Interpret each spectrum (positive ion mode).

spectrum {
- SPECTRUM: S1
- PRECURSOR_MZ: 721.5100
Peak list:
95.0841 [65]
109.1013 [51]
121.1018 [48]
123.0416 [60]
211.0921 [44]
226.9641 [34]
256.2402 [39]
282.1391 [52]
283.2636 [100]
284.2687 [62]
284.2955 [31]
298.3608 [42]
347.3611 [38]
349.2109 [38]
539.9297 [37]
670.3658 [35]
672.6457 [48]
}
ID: Tentatively the lipid PS O-31:2 (C37H70NO9P, [M+NH4]+). tR 23.2 min.
Peak assignments: 109.1013: C8H13+; 121.1018: C9H13+; 211.0921: C6H15N2O6+; 283.2636: C18H35O2+; 284.2955: C18H38NO+

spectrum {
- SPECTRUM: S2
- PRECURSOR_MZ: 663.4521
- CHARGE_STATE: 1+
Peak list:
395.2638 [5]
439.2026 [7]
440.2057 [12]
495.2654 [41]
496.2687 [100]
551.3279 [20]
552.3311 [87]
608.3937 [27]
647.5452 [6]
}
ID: [M+H]+ of C42H63O4P, probably Tris(2,4-di-tert-butylphenyl)phosphate, CC(C)(C)c1ccc(OP(=O)(Oc2ccc(C(C)(C)C)cc2C(C)(C)C)Oc2ccc(C(C)(C)C)cc2C(C)(C)C)c(C(C)(C)C)c1. tR 23.3 min.

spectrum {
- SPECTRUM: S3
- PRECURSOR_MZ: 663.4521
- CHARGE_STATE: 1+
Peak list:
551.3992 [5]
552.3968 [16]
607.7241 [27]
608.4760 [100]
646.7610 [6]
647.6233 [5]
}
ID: The ion is C42H64O4P+. This scan alone may not settle the call. tR 23.3 min.

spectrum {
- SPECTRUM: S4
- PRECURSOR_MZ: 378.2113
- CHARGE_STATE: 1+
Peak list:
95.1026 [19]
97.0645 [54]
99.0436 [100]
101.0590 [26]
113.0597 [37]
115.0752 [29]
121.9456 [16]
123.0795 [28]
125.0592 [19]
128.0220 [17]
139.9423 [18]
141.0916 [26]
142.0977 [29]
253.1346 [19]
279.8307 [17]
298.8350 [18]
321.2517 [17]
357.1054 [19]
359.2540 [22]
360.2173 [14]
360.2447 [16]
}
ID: Low-mass fragments fit 141.0916 C8H13O2+. Tentative formulas, best first: C17H32NO8+ (54% of fragment height). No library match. tR 23.3 min.

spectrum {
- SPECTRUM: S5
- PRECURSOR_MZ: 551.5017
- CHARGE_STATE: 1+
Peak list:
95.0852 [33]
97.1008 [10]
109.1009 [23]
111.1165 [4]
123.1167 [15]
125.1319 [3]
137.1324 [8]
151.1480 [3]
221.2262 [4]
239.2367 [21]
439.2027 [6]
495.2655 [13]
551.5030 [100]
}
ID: The ion is C35H67O4+. Class: Glycerolipids. tR 23.3 min.
Peak assignments: 95.0852: C7H11+; 97.1008: C7H13+; 109.1009: C8H13+; 111.1165: C8H15+; 123.1167: C9H15+; 125.1319: C9H17+; 137.1324: C10H17+; 151.1480: C11H19+; 221.2262: C16H29+; 239.2367: C16H31O+; 551.5030: C35H67O4+ precursor

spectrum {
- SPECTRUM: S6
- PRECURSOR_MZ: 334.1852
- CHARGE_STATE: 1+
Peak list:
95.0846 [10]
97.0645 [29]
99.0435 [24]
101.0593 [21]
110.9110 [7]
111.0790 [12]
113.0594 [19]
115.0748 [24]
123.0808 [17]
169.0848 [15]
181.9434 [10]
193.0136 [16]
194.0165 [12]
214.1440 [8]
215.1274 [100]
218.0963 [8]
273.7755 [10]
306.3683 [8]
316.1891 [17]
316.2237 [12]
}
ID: Low-mass fragments fit 123.0808 C8H11O+. Tentative formulas, best first: C15H28NO7+ (59% of fragment height). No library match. tR 23.3 min.

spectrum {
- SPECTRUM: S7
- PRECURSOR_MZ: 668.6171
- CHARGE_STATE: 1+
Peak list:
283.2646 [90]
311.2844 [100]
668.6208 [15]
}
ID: Best ion formula, uncertain: C41H82NO5+. This scan alone may not settle the call. tR 23.4 min.

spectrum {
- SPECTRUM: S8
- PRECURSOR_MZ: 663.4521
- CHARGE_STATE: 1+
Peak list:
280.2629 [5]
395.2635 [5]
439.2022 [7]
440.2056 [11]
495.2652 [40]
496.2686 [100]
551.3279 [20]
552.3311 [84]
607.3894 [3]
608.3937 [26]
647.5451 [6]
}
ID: [M+H]+ of C42H63O4P, probably Tris(2,4-di-tert-butylphenyl)phosphate, CC(C)(C)c1ccc(OP(=O)(Oc2ccc(C(C)(C)C)cc2C(C)(C)C)Oc2ccc(C(C)(C)C)cc2C(C)(C)C)c(C(C)(C)C)c1. tR 23.4 min.

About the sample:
Acquired on: LTQ Velos ETD
Method: LC-MS/MS lipidomics, positive mode
Run type: blank
Title: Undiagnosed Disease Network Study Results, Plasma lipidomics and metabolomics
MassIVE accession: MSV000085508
